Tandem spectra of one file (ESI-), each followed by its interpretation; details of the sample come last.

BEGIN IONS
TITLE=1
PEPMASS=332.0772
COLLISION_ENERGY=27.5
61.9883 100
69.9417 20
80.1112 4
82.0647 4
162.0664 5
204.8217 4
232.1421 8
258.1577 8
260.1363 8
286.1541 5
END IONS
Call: Tentative composition C16H14NO7-. Estimated probability 0.63.

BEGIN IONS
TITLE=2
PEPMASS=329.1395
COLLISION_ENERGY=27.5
150.0322 17 C8H6O3-•
159.0451 40 C10H7O2-
160.0530 88 C10H8O2-•
161.0608 37 C10H9O2-
163.0400 14 C9H7O3-
164.0479 14 C9H8O3-•
175.0764 70 C11H11O2-
177.0555 18 C10H9O3-
178.0634 18 C10H10O3-•
329.1392 100 C19H21O5- precursor
END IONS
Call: [M-H]- of C19H22O5; a weak lead is Imperanene, COc1cc(C=CC(CO)Cc2ccc(O)c(OC)c2)ccc1O or something close to it. Estimated probability 0.51.
Structure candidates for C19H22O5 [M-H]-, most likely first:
  Imperanene, COc1cc(C=CC(CO)Cc2ccc(O)c(OC)c2)ccc1O 35%
  other 65%

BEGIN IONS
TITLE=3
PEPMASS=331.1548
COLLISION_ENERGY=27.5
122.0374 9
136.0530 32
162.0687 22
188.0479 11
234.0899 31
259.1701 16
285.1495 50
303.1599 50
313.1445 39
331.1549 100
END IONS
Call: The ion is C19H23O5-.

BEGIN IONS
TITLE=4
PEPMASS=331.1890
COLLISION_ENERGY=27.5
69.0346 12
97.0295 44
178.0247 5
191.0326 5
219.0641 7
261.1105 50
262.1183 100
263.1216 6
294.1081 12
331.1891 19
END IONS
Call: By mass alone: 97.0295 C5H5O2-, 69.0346 C4H5O-.

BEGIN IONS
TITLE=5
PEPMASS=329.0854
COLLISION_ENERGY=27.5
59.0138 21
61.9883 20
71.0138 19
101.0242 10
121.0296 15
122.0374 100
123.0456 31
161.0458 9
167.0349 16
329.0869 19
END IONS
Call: By mass alone: 123.0456 C7H7O2-, 121.0296 C7H5O2-, 101.0242 C4H5O3-, 71.0138 C3H3O2-, 59.0138 C2H3O2-.

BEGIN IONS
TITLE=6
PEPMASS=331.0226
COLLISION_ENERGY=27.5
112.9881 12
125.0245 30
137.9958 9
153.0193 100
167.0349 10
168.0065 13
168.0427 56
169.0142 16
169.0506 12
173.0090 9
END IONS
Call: By mass alone: 125.0245 C6H5O3-.

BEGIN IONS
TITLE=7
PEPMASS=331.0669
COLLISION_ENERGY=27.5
57.0345 7 C3H5O-
65.0031 6 C4HO-
83.0138 18 C4H3O2-
107.0139 12
125.0244 57 C6H5O3-
151.0036 67
169.0141 32 C7H5O5-
175.0036 9
193.0141 7 C9H5O5-
331.0668 100 C13H15O10- precursor
END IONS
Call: [M-H]- of C13H16O10; a weak lead is O=C(O)c1c(O)cc(OC2OC(CO)C(O)C(O)C2O)cc1O or something close to it. Estimated probability 0.52.
Structure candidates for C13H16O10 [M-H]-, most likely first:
  O=C(O)c1c(O)cc(OC2OC(CO)C(O)C(O)C2O)cc1O 18%
  O=C(O)c1c(O)cc(O)cc1OC1OC(CO)C(O)C(O)C1O 5%
  other 77%

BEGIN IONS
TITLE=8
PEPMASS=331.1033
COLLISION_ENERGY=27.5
112.9880 12 C4HO4-
125.0244 30 C6H5O3-
137.9957 9
153.0192 100 C7H5O4-
167.0349 10 C8H7O4-
168.0063 11 C7H4O5-•
168.0427 52 C8H8O4-•
169.0142 19 C7H5O5-
169.0504 14 C8H9O4-
173.0090 9 C6H5O6-
END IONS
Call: [M-H]- of C14H20O9; a weak lead is Koaburaside, COc1cc(OC2OC(CO)C(O)C(O)C2O)cc(OC)c1O or something close to it. Class: Organooxygen compounds. Estimated probability 0.52.
Structure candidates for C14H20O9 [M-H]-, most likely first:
  Koaburaside, COc1cc(OC2OC(CO)C(O)C(O)C2O)cc(OC)c1O 41%
  Leonuriside A, COc1cc(O)cc(OC)c1OC1OC(CO)C(O)C(O)C1O 7%
  other 52%

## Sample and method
Source given for the study: Bletilla striata
MS platform: Q Exactive
Study: Reference metabolome of Bletilla striata, several tissues, redundant spectra removed
